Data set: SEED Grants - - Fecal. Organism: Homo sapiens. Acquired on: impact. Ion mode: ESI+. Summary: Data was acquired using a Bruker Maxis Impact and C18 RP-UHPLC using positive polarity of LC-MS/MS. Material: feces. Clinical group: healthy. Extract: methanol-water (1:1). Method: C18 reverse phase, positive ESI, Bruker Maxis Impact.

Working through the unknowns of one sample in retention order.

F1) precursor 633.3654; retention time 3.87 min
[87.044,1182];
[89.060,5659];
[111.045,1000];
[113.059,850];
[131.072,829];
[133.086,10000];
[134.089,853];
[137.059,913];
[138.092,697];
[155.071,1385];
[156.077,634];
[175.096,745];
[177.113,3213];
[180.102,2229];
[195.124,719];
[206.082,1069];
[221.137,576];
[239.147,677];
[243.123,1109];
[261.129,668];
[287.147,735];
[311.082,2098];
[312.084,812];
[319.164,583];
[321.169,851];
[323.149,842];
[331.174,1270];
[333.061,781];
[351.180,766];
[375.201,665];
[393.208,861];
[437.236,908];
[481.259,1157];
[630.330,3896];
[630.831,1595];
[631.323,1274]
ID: Fragments with one fitting formula: 89.060 C4H9O2+, 87.044 C4H7O2+. Commonly read as 89.060 (polyethylene glycol unit), though other structures fit.

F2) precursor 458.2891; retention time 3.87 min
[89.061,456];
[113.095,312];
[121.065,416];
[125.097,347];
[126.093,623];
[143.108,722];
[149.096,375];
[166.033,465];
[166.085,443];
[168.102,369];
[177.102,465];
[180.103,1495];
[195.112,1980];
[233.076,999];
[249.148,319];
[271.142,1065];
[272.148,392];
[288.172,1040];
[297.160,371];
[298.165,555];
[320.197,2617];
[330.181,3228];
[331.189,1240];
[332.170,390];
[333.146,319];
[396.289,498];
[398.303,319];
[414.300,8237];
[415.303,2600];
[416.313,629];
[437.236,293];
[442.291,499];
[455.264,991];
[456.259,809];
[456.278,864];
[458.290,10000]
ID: Tentative composition C27H40NO5+. A better scan would help confirm this.

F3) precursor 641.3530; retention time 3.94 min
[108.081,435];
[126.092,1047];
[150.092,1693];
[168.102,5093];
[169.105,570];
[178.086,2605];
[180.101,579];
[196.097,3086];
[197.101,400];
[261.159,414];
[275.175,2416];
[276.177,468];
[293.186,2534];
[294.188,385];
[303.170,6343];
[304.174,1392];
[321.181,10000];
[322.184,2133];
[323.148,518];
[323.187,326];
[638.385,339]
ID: Tentative composition C34H49N4O8+. Another ion of the same compound would help confirm this.

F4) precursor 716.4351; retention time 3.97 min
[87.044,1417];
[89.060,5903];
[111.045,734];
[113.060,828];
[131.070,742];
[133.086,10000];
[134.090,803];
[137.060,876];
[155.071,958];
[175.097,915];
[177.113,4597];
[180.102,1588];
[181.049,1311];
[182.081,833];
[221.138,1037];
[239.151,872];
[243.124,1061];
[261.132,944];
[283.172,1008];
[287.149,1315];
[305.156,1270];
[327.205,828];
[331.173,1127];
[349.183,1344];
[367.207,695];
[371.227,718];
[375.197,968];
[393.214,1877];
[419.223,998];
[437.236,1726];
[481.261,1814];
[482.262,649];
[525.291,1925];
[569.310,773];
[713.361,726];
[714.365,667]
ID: Ranked ion formulas (unconfirmed): C40H62NO10+ 0.11; C38H63NNaO10+ 0.11. Fragments with one fitting formula: 89.060 C4H9O2+, 87.044 C4H7O2+. Commonly read as 89.060 (polyethylene glycol unit), though other structures fit.

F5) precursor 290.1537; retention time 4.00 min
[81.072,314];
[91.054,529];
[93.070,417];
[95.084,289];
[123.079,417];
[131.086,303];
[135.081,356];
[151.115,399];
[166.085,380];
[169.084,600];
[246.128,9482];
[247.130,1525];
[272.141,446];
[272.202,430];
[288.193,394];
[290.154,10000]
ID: Tentative composition C20H20NO+.

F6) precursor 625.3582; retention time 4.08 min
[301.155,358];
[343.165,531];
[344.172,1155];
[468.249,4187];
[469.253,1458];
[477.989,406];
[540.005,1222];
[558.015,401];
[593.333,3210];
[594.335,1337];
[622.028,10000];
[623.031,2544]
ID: The ion is C34H49N4O7+. A better scan would help confirm this. Much of the strong signal is not assigned to this ion.

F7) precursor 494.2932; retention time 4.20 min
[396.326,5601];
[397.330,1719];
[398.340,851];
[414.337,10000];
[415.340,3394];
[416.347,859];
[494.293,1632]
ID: Likely formula C27H43NO5S ([M+H]+, ion C27H44NO5S+).

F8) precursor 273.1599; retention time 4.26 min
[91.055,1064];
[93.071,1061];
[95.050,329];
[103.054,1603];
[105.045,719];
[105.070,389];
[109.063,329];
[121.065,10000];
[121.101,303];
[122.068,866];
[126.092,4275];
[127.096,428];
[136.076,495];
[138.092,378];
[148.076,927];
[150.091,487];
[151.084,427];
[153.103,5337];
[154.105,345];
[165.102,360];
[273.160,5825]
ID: Tentative composition C16H21N2O2+.

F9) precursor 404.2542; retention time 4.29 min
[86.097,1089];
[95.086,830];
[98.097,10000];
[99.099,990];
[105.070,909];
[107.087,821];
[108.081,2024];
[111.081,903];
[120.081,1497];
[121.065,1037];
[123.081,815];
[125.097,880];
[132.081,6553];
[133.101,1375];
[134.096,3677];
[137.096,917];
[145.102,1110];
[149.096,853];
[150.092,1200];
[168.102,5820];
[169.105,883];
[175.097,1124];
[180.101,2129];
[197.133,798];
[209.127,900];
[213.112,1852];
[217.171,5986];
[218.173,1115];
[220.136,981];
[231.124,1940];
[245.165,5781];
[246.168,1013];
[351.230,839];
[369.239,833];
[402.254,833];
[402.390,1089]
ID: Ranked ion formulas (unconfirmed): C22H34N3O4+ 0.15. Fragments with one fitting formula: 145.102 C11H13+, 107.087 C8H11+, 98.097 C6H12N+, 86.097 C5H12N+.

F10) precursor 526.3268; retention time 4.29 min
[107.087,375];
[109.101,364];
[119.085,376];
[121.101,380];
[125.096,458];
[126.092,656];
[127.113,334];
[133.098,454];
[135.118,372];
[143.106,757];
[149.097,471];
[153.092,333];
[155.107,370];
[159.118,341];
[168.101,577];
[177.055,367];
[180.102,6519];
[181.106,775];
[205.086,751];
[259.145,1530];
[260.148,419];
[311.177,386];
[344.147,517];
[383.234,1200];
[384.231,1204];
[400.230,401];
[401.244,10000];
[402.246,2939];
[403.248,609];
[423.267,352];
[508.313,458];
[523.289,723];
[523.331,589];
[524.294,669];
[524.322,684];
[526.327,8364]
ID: Ranked ion formulas (unconfirmed): C30H44N3O5+ 0.16.

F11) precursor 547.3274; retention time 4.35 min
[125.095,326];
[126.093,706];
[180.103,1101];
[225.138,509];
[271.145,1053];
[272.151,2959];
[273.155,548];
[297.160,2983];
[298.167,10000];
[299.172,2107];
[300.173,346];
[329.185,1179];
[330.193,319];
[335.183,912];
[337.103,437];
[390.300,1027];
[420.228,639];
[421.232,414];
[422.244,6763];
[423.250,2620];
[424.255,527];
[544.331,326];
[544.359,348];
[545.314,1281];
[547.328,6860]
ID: Tentative composition C32H43N4O4+. A better scan would help confirm this.

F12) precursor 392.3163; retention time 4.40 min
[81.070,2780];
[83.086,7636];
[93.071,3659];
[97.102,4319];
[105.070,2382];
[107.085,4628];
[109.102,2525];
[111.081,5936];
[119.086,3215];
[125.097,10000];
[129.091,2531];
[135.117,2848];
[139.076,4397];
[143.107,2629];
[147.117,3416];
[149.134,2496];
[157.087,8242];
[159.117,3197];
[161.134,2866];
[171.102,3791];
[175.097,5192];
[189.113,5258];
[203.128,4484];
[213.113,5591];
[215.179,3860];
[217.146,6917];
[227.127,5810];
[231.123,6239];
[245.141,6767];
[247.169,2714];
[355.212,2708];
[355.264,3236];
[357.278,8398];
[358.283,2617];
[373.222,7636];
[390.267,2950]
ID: Tentative composition C24H42NO3+.

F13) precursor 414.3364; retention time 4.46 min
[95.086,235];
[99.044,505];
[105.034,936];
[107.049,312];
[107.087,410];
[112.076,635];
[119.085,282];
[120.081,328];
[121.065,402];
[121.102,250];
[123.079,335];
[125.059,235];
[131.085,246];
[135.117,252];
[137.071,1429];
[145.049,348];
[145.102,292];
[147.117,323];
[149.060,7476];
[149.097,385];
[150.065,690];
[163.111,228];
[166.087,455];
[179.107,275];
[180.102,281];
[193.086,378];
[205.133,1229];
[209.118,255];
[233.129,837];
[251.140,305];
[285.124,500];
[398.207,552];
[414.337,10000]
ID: Tentative composition C27H44NO2+. Another ion of the same compound would help confirm this.

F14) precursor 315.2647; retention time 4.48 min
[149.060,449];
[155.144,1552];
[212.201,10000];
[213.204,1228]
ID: [M+H]+ of C17H34N2O3; best candidate, uncertain: 2-[3-(decanoylamino)propyl-dimethylazaniumyl]acetate, CCCCCCCCCC(=O)NCCC[N+](C)(C)CC(=O)[O-].
Structure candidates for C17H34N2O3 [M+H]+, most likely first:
- 2-[3-(decanoylamino)propyl-dimethylazaniumyl]acetate, CCCCCCCCCC(=O)NCCC[N+](C)(C)CC(=O)[O-] 53%
- other 47%

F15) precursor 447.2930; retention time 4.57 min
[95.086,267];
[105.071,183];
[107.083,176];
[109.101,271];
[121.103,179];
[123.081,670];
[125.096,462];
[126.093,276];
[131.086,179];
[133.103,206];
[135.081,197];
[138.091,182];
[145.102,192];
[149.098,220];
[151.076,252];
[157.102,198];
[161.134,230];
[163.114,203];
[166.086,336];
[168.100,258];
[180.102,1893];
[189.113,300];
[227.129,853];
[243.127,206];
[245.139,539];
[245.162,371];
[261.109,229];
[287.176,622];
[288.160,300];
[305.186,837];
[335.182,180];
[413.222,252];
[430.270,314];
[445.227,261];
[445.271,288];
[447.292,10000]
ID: Ranked ion formulas (unconfirmed): C24H39N4O4+ 0.14. Precursor loses NH3 to 430.270. Fragments with one fitting formula: 157.102 C12H13+, 145.102 C11H13+, 131.086 C10H11+, 121.103 C9H13+, 105.071 C8H9+.

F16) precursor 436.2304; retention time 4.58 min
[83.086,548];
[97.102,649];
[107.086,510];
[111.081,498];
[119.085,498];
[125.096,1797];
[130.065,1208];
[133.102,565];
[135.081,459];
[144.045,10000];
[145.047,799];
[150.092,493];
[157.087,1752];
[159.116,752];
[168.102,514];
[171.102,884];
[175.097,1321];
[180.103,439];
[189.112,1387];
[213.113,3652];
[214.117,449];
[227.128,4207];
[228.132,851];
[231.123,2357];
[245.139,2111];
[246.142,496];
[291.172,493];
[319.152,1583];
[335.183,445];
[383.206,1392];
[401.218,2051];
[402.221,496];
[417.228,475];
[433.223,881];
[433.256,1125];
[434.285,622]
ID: Fragments with one fitting formula: 133.102 C10H13+, 97.102 C7H13+, 83.086 C6H11+.
